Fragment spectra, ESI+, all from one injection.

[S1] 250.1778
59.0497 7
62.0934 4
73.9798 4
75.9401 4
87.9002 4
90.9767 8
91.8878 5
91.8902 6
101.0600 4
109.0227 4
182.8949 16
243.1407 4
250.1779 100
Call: Ion formula C13H25NNaO2+; adduct and structure open. Another ion of the same compound would help confirm this. RT = 7.0 min

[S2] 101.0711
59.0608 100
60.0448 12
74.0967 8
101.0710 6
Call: Ion C4H9N2O+, likely [M+H]+ of C4H8N2O; structure open. (p = 0.78). RT = 7.0 min.
Annotated peaks: 59.0608 C2H7N2+ loss of C2H2O | 60.0448 C2H6NO+ loss of C2H3N | 101.0710 precursor
Candidates for C4H8N2O [M+H]+, with the chance of each: N-(1-aminoethenyl)acetamide, C=C(N)NC(C)=O (19%) | N-(methyliminomethyl)acetamide, CN=CNC(C)=O (7%) | other (74%)

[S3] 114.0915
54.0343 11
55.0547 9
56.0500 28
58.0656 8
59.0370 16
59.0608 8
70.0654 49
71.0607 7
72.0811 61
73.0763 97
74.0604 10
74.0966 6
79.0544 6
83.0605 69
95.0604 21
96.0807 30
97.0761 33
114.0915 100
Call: Ion C6H12NO+, likely [M+H]+ of C6H11NO; structure open. RT = 7.0 min

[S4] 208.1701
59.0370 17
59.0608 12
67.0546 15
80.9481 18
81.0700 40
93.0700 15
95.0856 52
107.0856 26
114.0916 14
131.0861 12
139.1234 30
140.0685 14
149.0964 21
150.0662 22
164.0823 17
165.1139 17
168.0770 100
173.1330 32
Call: Ion formula probably C13H22NO+. (p = 0.53). RT = 7.0 min.
Annotated peaks: 67.0546 C5H7+ loss of C8H15NO | 81.0700 C6H9+ loss of C7H13NO | 93.0700 C7H9+ loss of C6H13NO | 95.0856 C7H11+ loss of C6H11NO | 107.0856 C8H11+ loss of C5H11NO | 114.0916 C6H12NO+ loss of C7H10 | 131.0861 C10H11+ loss of C3H11NO | 149.0964 C10H13O+ loss of C3H9N | 173.1330 C13H17+ loss of H2O + NH3

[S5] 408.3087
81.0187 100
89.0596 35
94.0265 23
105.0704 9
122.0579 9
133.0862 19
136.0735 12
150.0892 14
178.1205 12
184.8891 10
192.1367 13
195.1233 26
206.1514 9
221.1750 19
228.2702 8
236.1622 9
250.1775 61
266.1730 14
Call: Ion formula probably C22H43NNaO4+. (p = 0.67). RT = 7.0 min.
Annotated peaks: 81.0187 CH5O4+ | 94.0265 C3H5NNaO+ | 105.0704 C8H9+ | 122.0579 C5H9NNaO+ | 136.0735 C6H11NNaO+ | 150.0892 C7H13NNaO+ | 178.1205 C9H17NNaO+ | 192.1367 C10H19NNaO+ | 206.1514 C11H21NNaO+ | 221.1750 C11H25O4+ loss of C11H18NNa | 236.1622 C12H23NNaO2+ loss of C10H20O2 | 250.1775 C13H25NNaO2+ loss of C9H18O2 | 266.1730 C13H25NNaO3+ loss of C9H18O

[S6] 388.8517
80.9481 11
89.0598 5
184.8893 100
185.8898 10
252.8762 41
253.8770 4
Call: Likely inorganic or metal-containing ion. (p = 0.80). RT = 7.1 min

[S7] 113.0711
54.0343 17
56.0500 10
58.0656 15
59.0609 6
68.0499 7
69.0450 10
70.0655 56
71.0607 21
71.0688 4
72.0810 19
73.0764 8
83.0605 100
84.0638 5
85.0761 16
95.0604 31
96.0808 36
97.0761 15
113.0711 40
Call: Ion C5H9N2O+, likely [M+H]+ of C5H8N2O; structure open. (p = 0.77). RT = 7.1 min.
Annotated peaks: 54.0343 C3H4N+ loss of C2H5NO | 56.0500 C3H6N+ loss of C2H3NO | 58.0656 C3H8N+ loss of C2HNO | 59.0609 C2H7N2+ loss of C3H2O | 68.0499 C4H6N+ loss of CH3NO | 69.0450 C3H5N2+ loss of C2H4O | 70.0655 C4H8N+ loss of HNCO | 71.0607 C3H7N2+ loss of C2H2O | 83.0605 C4H7N2+ loss of CH2O | 85.0761 C4H9N2+ loss of CO | 95.0604 C5H7N2+ loss of H2O | 113.0711 precursor

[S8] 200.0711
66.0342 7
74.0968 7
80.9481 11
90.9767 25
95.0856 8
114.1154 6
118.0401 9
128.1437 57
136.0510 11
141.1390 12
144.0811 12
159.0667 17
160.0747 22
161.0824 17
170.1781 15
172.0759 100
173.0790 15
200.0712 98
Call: Ion formula probably C12H10NO2+. The call may need more than this one scan. RT = 7.1 min

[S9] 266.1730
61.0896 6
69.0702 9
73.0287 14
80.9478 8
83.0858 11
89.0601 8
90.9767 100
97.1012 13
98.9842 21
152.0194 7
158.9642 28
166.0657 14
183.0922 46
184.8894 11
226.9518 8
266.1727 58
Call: Ion formula C13H25NNaO3+; adduct and structure open. Another ion of the same compound would help confirm this. Some main peaks are unassigned, so the spectrum may be mixed. RT = 7.1 min

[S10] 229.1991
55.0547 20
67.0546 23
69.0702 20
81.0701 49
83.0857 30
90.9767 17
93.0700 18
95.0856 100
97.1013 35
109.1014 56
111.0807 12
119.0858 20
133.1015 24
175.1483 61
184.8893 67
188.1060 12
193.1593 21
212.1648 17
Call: Ion formula C13H26NO2+; adduct and structure open. What was isolated is the M+1 isotope of that ion. (p = 0.94). RT = 7.1 min

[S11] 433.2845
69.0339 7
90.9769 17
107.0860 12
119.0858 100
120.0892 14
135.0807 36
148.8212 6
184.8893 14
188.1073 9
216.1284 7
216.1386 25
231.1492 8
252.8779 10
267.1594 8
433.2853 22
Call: Tentatively CCOc1ccc2c(c1)C(C)=CC(C)(C)N2c1cc(OCC)cc2c1NC(C)(C)C=C2C (C28H36N2O2, [M+H]+). A better scan would help confirm this. (p = 0.69). RT = 7.2 min.
Annotated peaks: 69.0339 C4H5O+ | 107.0860 C8H11+ | 119.0858 C9H11+ | 135.0807 C9H11O+ | 188.1073 C12H14NO+ | 216.1386 C14H18NO+ | 231.1492 C14H19N2O+ | 433.2853 precursor
Candidates for C28H36N2O2 [M+H]+, with the chance of each: CCOc1ccc2c(c1)C(C)=CC(C)(C)N2c1cc(OCC)cc2c1NC(C)(C)C=C2C (69%) | other (31%)

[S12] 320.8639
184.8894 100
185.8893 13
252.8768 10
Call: Likely inorganic or metal-containing ion. (p = 0.80). RT = 7.2 min

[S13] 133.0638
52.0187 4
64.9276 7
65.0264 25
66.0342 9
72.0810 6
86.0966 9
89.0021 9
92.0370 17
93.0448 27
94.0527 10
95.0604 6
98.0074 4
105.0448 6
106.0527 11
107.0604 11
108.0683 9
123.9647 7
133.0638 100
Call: Mass differences fit HCN to 106.0527. By mass alone: 105.0448 C6H5N2+, 93.0448 C5H5N2+, 86.0966 C5H12N+, 72.0810 C4H10N+, 66.0342 C4H4N+. No confident formula. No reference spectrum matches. RT = 7.2 min

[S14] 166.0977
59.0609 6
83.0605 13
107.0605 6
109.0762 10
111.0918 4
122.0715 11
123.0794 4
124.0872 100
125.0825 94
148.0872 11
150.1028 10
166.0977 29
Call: Ion C8H12N3O+, likely [M+H]+ of C8H11N3O; structure open. (p = 0.87). RT = 7.2 min.
Annotated peaks: 59.0609 C2H7N2+ loss of C6H5NO | 83.0605 C4H7N2+ loss of C4H5NO | 107.0605 C6H7N2+ loss of C2H5NO | 109.0762 C6H9N2+ loss of C2H3NO | 111.0918 C6H11N2+ loss of C2HNO | 122.0715 C6H8N3+ loss of C2H4O | 124.0872 C6H10N3+ loss of C2H2O | 148.0872 C8H10N3+ loss of H2O | 166.0977 precursor
Candidates for C8H11N3O [M+H]+, with the chance of each: N-(2,5-dimethylpyrimidin-4-yl)acetamide, CC(=O)Nc1nc(C)ncc1C (in silico) (9%) | CC(=O)Nc1cnc(C)nc1C (in silico) (4%) | CC(=O)Nc1nc(C)cnc1C (in silico) (4%) | other (83%)

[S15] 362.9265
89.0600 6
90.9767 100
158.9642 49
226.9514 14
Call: Reads as salt cluster ion (C5H5O10Na6+). (p = 0.94). RT = 7.3 min

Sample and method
Species: Mus musculus
Mass spectrometer: Q Exactive
Preparation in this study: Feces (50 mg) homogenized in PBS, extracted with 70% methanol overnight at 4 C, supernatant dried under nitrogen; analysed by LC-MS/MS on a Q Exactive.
This injection: treatment: mono-colonized with Enterococcus faecalis; material: feces
Project: Mono-Colonized GF Reporter Mice
